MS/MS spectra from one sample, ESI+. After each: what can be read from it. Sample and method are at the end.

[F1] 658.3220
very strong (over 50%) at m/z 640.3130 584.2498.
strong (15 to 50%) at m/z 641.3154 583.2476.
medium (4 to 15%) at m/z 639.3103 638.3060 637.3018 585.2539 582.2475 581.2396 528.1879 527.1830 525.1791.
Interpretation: Losses from the precursor: H2O to 640.3130. Observed at 2.6 min.

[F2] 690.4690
very strong (over 50%) at m/z 678.4683.
strong (15 to 50%) at m/z 184.0723 [C5H15NO4P+].
medium (4 to 15%) at m/z 690.4685 [precursor].
Interpretation: Best ion formula, uncertain: C36H69NO9P+. Class: Glycerophospholipids. (p = 0.72). Observed at 3.2 min.

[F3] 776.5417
very strong (over 50%) at m/z 776.5406 [precursor] 664.4542 [C34H67NO9P+] 413.2647 [C19H42O7P+].
strong (15 to 50%) at m/z 602.4796 [C38H67O3P+•] 597.4010 219.1744 [C15H23O+] 184.0733 [C5H15NO4P+].
medium (4 to 15%) at m/z 758.5288 [C41H77NO9P+ (H2O lost)] 757.5543 757.5270 611.4597 602.3799 [C31H57NO8P+] 602.3535 [C31H55O9P+•] 597.4474 580.3693 562.4940 391.2832 [C24H39O4+] 367.2804 149.0236 [C8H5O3+].
weak (up to 4%) at m/z 676.4597 167.0362.
Interpretation: Likely the lipid PS 35:1 (C41H78NO10P, [M+H]+). (p = 0.75). Observed at 3.3 min.

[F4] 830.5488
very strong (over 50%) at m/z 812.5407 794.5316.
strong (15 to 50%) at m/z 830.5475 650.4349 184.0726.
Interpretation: Losses from the precursor: H2O to 812.5407, 2 H2O to 794.5316. Observed at 2.3 min.

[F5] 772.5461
very strong (over 50%) at m/z 772.5453 [precursor] 754.5334 [C42H77NO8P+ (H2O lost)] 413.2657 391.2838 [C24H39O4+].
strong (15 to 50%) at m/z 436.3423 [C26H46NO4+] 184.0722 [C5H15NO4P+] 149.0223 [C8H5O3+].
medium (4 to 15%) at m/z 478.3841 301.1403 [C11H26O7P+] 279.1566 [C16H23O4+] 209.0801 [C11H13O4+] 191.0688 [C11H11O3+] 167.0338 [C8H7O4+].
Interpretation: Best ion formula, uncertain: C42H79NO9P+. Another ion of the same compound would help confirm this. (p = 0.77). Observed at 3.6 min.

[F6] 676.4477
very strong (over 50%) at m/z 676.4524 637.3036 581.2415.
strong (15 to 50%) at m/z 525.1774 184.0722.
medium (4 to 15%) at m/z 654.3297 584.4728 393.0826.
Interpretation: Best ion formula, uncertain: C35H67NO9P+. Much of the strong signal is not assigned to this ion. Observed at 2.5 min.

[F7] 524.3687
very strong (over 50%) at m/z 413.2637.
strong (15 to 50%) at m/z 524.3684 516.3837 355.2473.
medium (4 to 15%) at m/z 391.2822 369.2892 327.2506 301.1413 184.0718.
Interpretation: Candidate ion formulas, none certain: C26H55NO7P+ (score 0.75, explains 81%). Assuming C26H55NO7P+: fragment formulas: 413.2637 C19H42O7P+, 391.2822 C24H39O4+, 327.2506 C19H35O4+, 301.1413 C11H26O7P+, 184.0718 C5H15NO4P+. Observed at 3.2 min.

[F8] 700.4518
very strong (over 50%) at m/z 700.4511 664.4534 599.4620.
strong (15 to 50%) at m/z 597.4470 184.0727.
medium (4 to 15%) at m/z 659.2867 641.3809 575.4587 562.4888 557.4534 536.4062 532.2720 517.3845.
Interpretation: Best ion formula, uncertain: C37H67NO9P+. Observed at 3.1 min.

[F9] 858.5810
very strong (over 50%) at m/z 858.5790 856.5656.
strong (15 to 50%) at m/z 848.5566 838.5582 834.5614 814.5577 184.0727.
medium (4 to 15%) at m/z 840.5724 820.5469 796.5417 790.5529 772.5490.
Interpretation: Best ion formula, uncertain: C46H85NO11P+. Observed at 3.0 min.

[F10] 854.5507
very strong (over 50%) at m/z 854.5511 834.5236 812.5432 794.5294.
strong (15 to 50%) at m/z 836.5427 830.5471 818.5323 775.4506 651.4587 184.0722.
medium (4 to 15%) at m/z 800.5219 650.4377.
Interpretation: Losses from the precursor: H2O to 836.5427, 2 H2O to 818.5323, C2H2O to 812.5432, C2H4O2 to 794.5294. Observed at 2.3 min.

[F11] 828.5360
very strong (over 50%) at m/z 828.5365 [precursor] 810.5269 [C44H77NO10P+ (H2O lost)].
strong (15 to 50%) at m/z 664.4515 184.0727 [C5H15NO4P+].
medium (4 to 15%) at m/z 792.5146 [C44H75NO9P+ (2 H2O lost)] 653.5453 [C43H73O4+] 546.3508.
Interpretation: Best ion formula, uncertain: C44H79NO11P+. Another ion of the same compound would help confirm this. (p = 0.59). Observed at 2.4 min.

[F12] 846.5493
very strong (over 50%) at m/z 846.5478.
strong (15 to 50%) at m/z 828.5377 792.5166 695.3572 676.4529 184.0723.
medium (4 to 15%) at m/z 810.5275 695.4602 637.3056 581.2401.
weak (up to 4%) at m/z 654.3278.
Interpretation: Losses from the precursor: H2O to 828.5377, 2 H2O to 810.5275, 3 H2O to 792.5166. Observed at 2.5 min.

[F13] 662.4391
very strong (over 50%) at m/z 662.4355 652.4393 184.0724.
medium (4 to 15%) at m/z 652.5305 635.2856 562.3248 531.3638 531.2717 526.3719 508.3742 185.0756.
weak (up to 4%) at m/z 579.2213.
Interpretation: Best ion formula, uncertain: C34H65NO9P+. Observed at 2.3 min.

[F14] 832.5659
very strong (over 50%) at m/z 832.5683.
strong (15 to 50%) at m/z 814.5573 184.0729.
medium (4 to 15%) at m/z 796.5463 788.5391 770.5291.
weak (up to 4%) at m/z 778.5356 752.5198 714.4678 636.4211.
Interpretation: Losses from the precursor: H2O to 814.5573, 2 H2O to 796.5463. Observed at 2.7 min.

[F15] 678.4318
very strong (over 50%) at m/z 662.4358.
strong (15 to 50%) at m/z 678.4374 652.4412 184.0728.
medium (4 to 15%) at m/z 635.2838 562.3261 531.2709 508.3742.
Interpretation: Best ion formula, uncertain: C34H65NO10P+. Observed at 2.3 min.

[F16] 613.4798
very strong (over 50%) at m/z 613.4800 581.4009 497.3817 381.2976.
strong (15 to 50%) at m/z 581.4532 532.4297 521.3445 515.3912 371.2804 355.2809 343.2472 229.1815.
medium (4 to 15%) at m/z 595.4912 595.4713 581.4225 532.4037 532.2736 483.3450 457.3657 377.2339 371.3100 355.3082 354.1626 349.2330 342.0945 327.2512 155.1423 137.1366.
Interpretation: Losses from the precursor: H2O to 595.4713, CH4O to 581.4532. Observed at 3.6 min.

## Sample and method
Organism or sample type: Homo sapiens
Study design: Human plasma lipidomics after dietary interventions: a saturated versus monounsaturated fat diet for 4 weeks, or overfeeding for 2 weeks. Runs are mostly individual plasma samples plus reference pooled samples.
Material: plasma
Data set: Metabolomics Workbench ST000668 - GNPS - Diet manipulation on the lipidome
